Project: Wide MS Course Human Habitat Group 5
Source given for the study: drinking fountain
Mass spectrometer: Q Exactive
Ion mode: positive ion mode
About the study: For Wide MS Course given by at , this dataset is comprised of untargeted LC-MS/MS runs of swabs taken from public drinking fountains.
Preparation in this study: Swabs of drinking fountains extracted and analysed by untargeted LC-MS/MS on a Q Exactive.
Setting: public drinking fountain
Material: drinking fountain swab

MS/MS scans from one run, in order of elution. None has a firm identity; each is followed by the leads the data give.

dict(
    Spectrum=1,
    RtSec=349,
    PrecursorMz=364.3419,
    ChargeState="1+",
    msms=[(81.0705, 3), (83.0860, 3), (85.1017, 17, "C6H13+"), (87.0446, 2), (89.0602, 100), (90.0634, 5), (95.0858, 4, "C7H11+"), (97.1015, 5, "C7H13+"), (107.0706, 6, "C4H11O3+"), (109.1015, 3), (111.1171, 2), (133.0859, 28), (134.0893, 2), (151.0963, 72, "C6H15O4+"), (152.0997, 6), (347.3155, 19, "C20H43O4+ (loss of NH3)"), (348.3186, 6)]
)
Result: Tentatively 2-[2-(2-tetradecoxyethoxy)ethoxy]ethanol, CCCCCCCCCCCCCCOCCOCCOCCO or a related isomer (C20H42O4, [M+NH4]+). Class: Organooxygen compounds.
Chance of each structure for C20H42O4 [M+NH4]+: 2-[2-(2-tetradecoxyethoxy)ethoxy]ethanol, CCCCCCCCCCCCCCOCCOCCOCCO 60%; other 40%

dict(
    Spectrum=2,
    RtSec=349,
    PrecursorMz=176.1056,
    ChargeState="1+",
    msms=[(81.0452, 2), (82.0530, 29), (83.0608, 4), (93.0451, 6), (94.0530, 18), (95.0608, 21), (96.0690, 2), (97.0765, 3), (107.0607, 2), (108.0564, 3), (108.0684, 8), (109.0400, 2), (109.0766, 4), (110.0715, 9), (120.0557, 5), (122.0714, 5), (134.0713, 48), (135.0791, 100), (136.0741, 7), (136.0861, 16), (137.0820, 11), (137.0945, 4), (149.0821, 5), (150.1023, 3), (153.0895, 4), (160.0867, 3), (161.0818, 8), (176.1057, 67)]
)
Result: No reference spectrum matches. No formula scored well. Small ions: 137.0820 C6H9N4+, 134.0713 C7H8N3+.

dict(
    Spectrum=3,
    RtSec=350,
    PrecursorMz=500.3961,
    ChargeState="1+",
    msms=[(81.0705, 84, "C6H9+"), (83.0861, 54, "C6H11+"), (85.1017, 29, "C6H13+"), (87.0445, 89, "C4H7O2+"), (93.0703, 24, "C7H9+"), (95.0496, 47, "C6H7O+"), (95.0859, 91, "C7H11+"), (97.0652, 25, "C6H9O+"), (97.1015, 64, "C7H13+"), (99.0445, 46, "C5H7O2+"), (107.0859, 35, "C8H11+"), (109.1014, 56, "C8H13+"), (121.1014, 31), (123.0805, 26), (123.1170, 29, "C9H15+"), (125.0597, 25, "C7H9O2+"), (125.0961, 77), (145.1012, 25, "C11H13+"), (189.1119, 61, "C9H17O4+"), (191.1066, 75, "C12H15O2+"), (209.1169, 48, "C12H17O3+"), (227.1275, 100, "C12H19O4+"), (239.2366, 44, "C16H31O+"), (245.1379, 55, "C12H21O5+"), (313.2733, 97, "C19H37O3+ (loss of C9H17NO3)"), (325.2730, 97, "C20H37O3+ (loss of C8H17NO3)"), (326.2761, 24), (483.3678, 52, "C28H51O6+ (loss of NH3)")]
)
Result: Ion formula probably C28H54NO6+. This scan alone may not settle the call.

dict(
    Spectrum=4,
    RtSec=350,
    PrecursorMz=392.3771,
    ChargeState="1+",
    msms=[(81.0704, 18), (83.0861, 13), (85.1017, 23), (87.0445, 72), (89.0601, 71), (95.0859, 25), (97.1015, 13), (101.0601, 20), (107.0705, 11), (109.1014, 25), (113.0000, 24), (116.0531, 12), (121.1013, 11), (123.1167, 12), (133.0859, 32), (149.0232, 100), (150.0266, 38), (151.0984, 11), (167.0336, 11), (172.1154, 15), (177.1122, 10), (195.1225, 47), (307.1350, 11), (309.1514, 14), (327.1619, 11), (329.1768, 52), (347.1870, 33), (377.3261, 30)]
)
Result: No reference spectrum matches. No formula scored well. Small ions: 133.0859 C6H13O3+, 123.1167 C9H15+, 109.1014 C8H13+, 107.0705 C4H11O3+, 101.0601 C5H9O2+, 97.1015 C7H13+, 95.0859 C7H11+, 89.0601 C4H9O2+, 87.0445 C4H7O2+, 85.1017 C6H13+, 83.0861 C6H11+, 81.0704 C6H9+. Possible markers: 133.0859 (polyethylene glycol unit), 89.0601 (polyethylene glycol unit).

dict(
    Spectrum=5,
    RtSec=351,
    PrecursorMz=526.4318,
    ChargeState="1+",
    msms=[(81.0704, 22, "C6H9+"), (83.0861, 10, "C6H11+"), (85.0765, 11), (85.1017, 23, "C6H13+"), (87.0446, 8, "C4H7O2+"), (89.0602, 100), (93.0704, 13, "C7H9+"), (95.0496, 18, "C6H7O+"), (95.0859, 23, "C7H11+"), (97.1026, 13), (99.0455, 15), (101.0604, 9, "C5H9O2+"), (101.0724, 17), (107.0870, 12), (109.0651, 9, "C7H9O+"), (109.1014, 17, "C8H13+"), (119.0859, 10, "C9H11+"), (121.1014, 10), (125.0963, 10), (133.0859, 74), (135.0808, 8), (135.1185, 8), (153.0907, 10, "C9H13O2+"), (177.1144, 20), (191.1062, 10, "C12H15O2+"), (209.1170, 9, "C12H17O3+"), (327.2010, 18, "C14H31O8+ (loss of C13H29N)"), (509.4022, 17)]
)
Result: Likely formula C27H56O8 ([M+NH4]+, ion C27H60NO8+). Class: Organooxygen compounds.
Chance of each structure for C27H56O8 [M+NH4]+: CCCCCCCCCCCCCOCCOCCOCCOCCOCCOCCOCCO 23%; CC(C)CCCCCCCCCCOCCOCCOCCOCCOCCOCCOCCO 8%; other 69%

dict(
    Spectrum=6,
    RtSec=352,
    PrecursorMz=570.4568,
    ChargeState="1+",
    msms=[(81.0704, 20, "C6H9+"), (83.0868, 10), (85.0773, 13), (85.1017, 24, "C6H13+"), (89.0601, 100, "C4H9O2+"), (93.0702, 13, "C7H9+"), (95.0506, 9), (95.0860, 18, "C7H11+"), (97.1026, 10), (107.0858, 10, "C8H11+"), (109.0664, 10), (109.1014, 11, "C8H13+"), (111.0807, 9, "C7H11O+"), (119.0869, 9), (121.1029, 10), (133.0859, 72, "C6H13O3+"), (133.1028, 9), (149.0980, 11), (151.1117, 9, "C10H15O+"), (153.0907, 9, "C9H13O2+"), (177.1120, 19, "C8H17O4+"), (193.1222, 18, "C12H17O2+"), (209.1170, 15, "C12H17O3+"), (299.1538, 13), (313.2729, 23, "C19H37O3+"), (371.2275, 9, "C16H35O9+ (loss of C13H29N)"), (537.3776, 19), (553.4318, 14, "C29H61O9+ (loss of NH3)")]
)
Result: Ion formula probably C29H64NO9+.

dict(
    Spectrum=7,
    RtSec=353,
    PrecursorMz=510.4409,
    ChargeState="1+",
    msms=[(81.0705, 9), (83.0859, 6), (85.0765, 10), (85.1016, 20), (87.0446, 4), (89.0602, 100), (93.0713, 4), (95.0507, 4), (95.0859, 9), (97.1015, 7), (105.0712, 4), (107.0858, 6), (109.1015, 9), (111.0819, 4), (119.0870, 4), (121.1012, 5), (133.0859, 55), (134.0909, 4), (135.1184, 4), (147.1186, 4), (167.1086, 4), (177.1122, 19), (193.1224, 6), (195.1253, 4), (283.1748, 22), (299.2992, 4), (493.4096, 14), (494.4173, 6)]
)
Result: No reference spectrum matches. No formula scored well. Small ions: 133.0859 C6H13O3+, 109.1015 C8H13+, 107.0858 C8H11+, 97.1015 C7H13+, 95.0859 C7H11+, 89.0602 C4H9O2+, 85.1016 C6H13+, 85.0765 C4H9N2+, 83.0859 C6H11+, 81.0705 C6H9+. Possible markers: 133.0859 (polyethylene glycol unit), 89.0602 (polyethylene glycol unit).

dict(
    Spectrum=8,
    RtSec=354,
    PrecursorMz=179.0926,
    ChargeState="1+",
    msms=[(95.0608, 21, "C5H7N2+ (loss of C3H4N2O)"), (96.0558, 6, "C4H6N3+ (loss of C4H5NO)"), (97.0764, 9, "C5H9N2+ (loss of C3H2N2O)"), (98.0717, 3), (109.0763, 4), (110.0715, 13, "C5H8N3+ (loss of C3H3NO)"), (111.0919, 5, "C6H11N2+ (loss of C2N2O)"), (111.9685, 7), (112.0872, 8, "C5H10N3+ (loss of C3HNO)"), (116.9721, 11), (120.0558, 6, "C6H6N3+ (loss of C2H5NO)"), (121.0760, 3), (122.0715, 6, "C6H8N3+ (loss of C2H3NO)"), (129.9786, 3), (136.0869, 12, "C7H10N3+ (loss of HNCO)"), (137.0821, 100, "C6H9N4+ (loss of C2H2O)"), (137.1069, 4), (138.0660, 4), (138.0863, 6), (138.1023, 12), (139.0612, 5, "C5H7N4O+ (loss of C3H4)"), (139.0976, 8), (139.9878, 6), (155.9743, 4), (161.0821, 4, "C8H9N4+ (loss of H2O)"), (162.1024, 5), (163.0972, 4), (179.0927, 22, "C8H11N4O+ precursor")]
)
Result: Likely formula C8H10N4O ([M+H]+, ion C8H11N4O+).

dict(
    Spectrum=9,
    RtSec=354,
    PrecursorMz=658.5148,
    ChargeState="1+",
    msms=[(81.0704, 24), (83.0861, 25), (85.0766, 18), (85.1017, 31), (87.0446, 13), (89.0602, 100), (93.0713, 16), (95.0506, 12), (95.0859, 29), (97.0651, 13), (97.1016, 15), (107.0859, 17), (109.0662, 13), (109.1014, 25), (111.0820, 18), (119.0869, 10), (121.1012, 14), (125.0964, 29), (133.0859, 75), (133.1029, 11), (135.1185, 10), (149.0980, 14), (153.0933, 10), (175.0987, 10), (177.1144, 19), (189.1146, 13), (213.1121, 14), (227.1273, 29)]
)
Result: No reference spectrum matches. No formula scored well. Small ions: 133.0859 C6H13O3+, 109.1014 C8H13+, 107.0859 C8H11+, 97.1016 C7H13+, 97.0651 C6H9O+, 95.0859 C7H11+, 89.0602 C4H9O2+, 87.0446 C4H7O2+, 85.1017 C6H13+, 85.0766 C4H9N2+, 83.0861 C6H11+, 81.0704 C6H9+. Possible markers: 133.0859 (polyethylene glycol unit), 89.0602 (polyethylene glycol unit).

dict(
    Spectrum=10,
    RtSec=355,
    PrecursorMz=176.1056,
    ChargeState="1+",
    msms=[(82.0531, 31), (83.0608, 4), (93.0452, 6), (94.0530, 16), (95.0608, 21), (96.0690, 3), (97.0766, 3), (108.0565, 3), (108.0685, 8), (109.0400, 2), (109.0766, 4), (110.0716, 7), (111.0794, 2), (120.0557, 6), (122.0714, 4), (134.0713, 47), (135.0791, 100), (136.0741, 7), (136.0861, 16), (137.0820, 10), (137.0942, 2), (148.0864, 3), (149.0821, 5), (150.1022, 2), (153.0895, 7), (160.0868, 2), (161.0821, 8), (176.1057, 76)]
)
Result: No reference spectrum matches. No formula scored well. Small ions: 161.0821 C8H9N4+, 137.0820 C6H9N4+, 134.0713 C7H8N3+, 120.0557 C6H6N3+.

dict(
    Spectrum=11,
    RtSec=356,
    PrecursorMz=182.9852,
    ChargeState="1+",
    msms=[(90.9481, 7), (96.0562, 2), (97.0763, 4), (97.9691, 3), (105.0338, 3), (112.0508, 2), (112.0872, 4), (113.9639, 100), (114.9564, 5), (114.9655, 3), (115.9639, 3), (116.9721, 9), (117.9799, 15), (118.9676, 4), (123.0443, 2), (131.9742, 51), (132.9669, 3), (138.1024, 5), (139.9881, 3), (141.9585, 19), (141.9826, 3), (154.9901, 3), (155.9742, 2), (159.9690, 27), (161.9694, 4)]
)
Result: Likely inorganic or metal-containing ion.

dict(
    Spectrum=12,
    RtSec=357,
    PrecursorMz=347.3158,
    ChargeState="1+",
    msms=[(83.0869, 3), (85.1017, 17, "C6H13+"), (89.0602, 100), (90.0644, 4), (95.0868, 4), (97.1022, 2), (107.0707, 7, "C4H11O3+"), (109.1026, 5), (133.0859, 20), (151.0964, 33, "C6H15O4+ (loss of C14H28)")]
)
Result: Tentatively 2-[2-(2-tetradecoxyethoxy)ethoxy]ethanol, CCCCCCCCCCCCCCOCCOCCOCCO or a related isomer (C20H42O4, [M+H]+).
Chance of each structure for C20H42O4 [M+H]+: 2-[2-(2-tetradecoxyethoxy)ethoxy]ethanol, CCCCCCCCCCCCCCOCCOCCOCCO 42%; other 58%

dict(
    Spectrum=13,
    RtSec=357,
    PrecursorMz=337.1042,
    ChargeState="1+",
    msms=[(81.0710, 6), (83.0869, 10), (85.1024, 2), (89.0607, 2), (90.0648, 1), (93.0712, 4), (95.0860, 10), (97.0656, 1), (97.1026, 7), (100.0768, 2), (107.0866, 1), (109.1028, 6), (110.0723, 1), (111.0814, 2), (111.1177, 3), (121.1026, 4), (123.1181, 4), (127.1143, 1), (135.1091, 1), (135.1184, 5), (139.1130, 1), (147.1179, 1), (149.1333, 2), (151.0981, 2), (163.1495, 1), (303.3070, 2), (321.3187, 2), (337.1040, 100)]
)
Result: The ion is C18H18NaO5+. Another ion of the same compound would help confirm this.

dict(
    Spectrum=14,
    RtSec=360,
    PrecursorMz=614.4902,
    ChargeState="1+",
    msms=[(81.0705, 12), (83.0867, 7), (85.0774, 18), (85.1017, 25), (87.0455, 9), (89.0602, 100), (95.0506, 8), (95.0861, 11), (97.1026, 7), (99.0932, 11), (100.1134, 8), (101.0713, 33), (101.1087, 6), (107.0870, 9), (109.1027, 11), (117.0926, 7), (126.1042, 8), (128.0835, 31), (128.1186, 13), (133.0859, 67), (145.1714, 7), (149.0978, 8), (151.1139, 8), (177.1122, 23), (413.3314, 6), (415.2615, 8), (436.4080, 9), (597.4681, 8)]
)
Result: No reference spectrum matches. No formula scored well. Small ions: 133.0859 C6H13O3+, 101.0713 C4H9N2O+, 95.0861 C7H11+, 89.0602 C4H9O2+, 85.1017 C6H13+, 81.0705 C6H9+. Possible markers: 133.0859 (polyethylene glycol unit), 89.0602 (polyethylene glycol unit).

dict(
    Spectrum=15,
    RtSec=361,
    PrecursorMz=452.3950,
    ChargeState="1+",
    msms=[(81.0706, 4), (83.0860, 5, "C6H11+"), (85.1017, 18, "C6H13+"), (87.0455, 3), (89.0602, 100), (90.0644, 5), (95.0869, 4), (97.1015, 6, "C7H13+"), (99.1180, 3), (107.0705, 3), (109.1017, 3), (111.1170, 4), (117.0924, 3), (133.0859, 53), (134.0890, 4), (151.0983, 5), (177.1118, 9), (179.1088, 2), (195.1225, 4), (239.1486, 22, "C10H23O6+"), (240.1560, 2), (285.2780, 4), (329.3097, 2), (435.3681, 30, "C24H51O6+ (loss of NH3)"), (436.3716, 8), (447.3483, 3)]
)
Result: Tentatively CCCCCCCCCCCCCCOCCOCCOCCOCCOCCO or a related isomer (C24H50O6, [M+NH4]+). Class: Organooxygen compounds.
Chance of each structure for C24H50O6 [M+NH4]+: CCCCCCCCCCCCCCOCCOCCOCCOCCOCCO 55%; other 45%

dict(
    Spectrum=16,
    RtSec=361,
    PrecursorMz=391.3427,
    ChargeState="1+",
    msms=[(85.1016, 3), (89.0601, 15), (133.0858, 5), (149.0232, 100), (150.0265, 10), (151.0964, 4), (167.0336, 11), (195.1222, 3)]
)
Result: The ion is C22H47O5+. May be an in-source fragment.

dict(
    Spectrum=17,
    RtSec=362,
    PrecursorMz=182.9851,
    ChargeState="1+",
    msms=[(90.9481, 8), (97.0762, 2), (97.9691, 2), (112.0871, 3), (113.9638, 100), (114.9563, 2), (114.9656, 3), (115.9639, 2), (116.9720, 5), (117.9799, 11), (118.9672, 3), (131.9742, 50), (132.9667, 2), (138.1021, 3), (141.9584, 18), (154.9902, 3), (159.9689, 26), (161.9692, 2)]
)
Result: Likely inorganic or metal-containing ion.

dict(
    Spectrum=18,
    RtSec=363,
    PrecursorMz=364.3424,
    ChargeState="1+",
    msms=[(81.0711, 5), (83.0868, 7), (85.1016, 18, "C6H13+"), (87.0445, 9, "C4H7O2+"), (89.0601, 100), (90.0643, 5), (91.0556, 3), (95.0860, 10, "C7H11+"), (97.1015, 8, "C7H13+"), (98.9852, 4), (107.0717, 7), (107.0867, 2), (109.0659, 3), (109.1013, 9, "C8H13+"), (121.1027, 5), (123.1184, 5), (131.0719, 5), (133.0859, 30), (134.0905, 2), (135.1184, 6), (149.1340, 5), (151.0963, 68, "C6H15O4+"), (152.1016, 5), (189.1661, 2), (240.2721, 7), (347.2761, 3), (347.3217, 19), (348.3239, 5)]
)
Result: Tentatively 2-[2-(2-tetradecoxyethoxy)ethoxy]ethanol, CCCCCCCCCCCCCCOCCOCCOCCO or a related isomer (C20H42O4, [M+NH4]+). Class: Organooxygen compounds.
Chance of each structure for C20H42O4 [M+NH4]+: 2-[2-(2-tetradecoxyethoxy)ethoxy]ethanol, CCCCCCCCCCCCCCOCCOCCOCCO 58%; other 42%

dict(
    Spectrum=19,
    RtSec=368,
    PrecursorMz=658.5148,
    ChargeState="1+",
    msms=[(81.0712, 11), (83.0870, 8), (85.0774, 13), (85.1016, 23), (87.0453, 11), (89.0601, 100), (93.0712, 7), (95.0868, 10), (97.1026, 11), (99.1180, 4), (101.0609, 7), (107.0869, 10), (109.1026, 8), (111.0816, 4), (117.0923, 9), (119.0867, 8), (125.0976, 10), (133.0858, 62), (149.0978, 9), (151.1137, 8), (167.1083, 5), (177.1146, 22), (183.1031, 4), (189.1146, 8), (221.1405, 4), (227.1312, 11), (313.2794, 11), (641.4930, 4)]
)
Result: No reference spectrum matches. No formula scored well. Small ions: 133.0858 C6H13O3+, 89.0601 C4H9O2+, 85.1016 C6H13+. Possible markers: 133.0858 (polyethylene glycol unit), 89.0601 (polyethylene glycol unit).
